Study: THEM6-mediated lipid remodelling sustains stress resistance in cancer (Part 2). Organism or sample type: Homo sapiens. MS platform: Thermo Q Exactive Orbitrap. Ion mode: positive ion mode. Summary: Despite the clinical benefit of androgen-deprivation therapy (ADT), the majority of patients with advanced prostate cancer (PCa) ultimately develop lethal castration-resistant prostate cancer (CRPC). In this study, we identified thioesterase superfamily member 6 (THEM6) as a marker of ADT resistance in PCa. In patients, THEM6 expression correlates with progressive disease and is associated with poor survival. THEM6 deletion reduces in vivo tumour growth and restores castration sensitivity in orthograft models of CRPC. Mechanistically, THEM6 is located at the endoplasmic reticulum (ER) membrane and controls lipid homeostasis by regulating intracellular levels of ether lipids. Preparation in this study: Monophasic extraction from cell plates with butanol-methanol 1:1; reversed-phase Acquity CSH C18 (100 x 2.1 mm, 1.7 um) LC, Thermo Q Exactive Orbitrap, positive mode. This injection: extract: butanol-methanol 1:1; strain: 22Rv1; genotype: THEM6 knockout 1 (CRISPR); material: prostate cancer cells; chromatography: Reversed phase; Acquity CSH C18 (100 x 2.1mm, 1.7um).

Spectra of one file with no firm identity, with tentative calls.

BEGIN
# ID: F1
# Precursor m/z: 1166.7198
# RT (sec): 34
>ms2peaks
mz 87.0441 RelativeIntensity 37 annotation C4H7O2+
mz 89.0597 RelativeIntensity 100 annotation C4H9O2+
mz 133.0858 RelativeIntensity 31 annotation C6H13O3+
mz 416.4645 RelativeIntensity 17
mz 466.1469 RelativeIntensity 15 annotation C22H26O11+•
mz 664.8361 RelativeIntensity 19
END
Ion C51H108NO27+, likely [M+NH4]+ of C51H104O27; structure open. (p = 0.80).
Candidates for C51H104O27 [M+NH4]+, with the chance of each: 28% OCCOCCOCCOCCOCCOCCOCCOCCOCC(COCCOCCOCCOCCOCCOCCOCCOCCO)OCCOCCOCCOCCOCCOCCOCCOCCO | 72% something else

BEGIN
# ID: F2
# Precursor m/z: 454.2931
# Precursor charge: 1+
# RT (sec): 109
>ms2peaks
mz 62.0603 RelativeIntensity 17 annotation C2H8NO+
mz 313.2738 RelativeIntensity 100 annotation C19H37O3+
mz 360.1069 RelativeIntensity 4
mz 360.1534 RelativeIntensity 5
END
Tentatively the lipid LPE 16:0 (C21H44NO7P, [M+H]+). (p = 0.58)

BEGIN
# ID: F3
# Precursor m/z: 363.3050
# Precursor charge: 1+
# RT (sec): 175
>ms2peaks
mz 50.0132 RelativeIntensity 2
mz 99.9767 RelativeIntensity 2
mz 157.1008 RelativeIntensity 7 annotation C12H13+
mz 209.1344 RelativeIntensity 3
mz 223.1493 RelativeIntensity 3 annotation C17H19+
mz 363.3047 RelativeIntensity 100 annotation precursor
END
Best ion formula, uncertain: C27H39+. (p = 0.80)
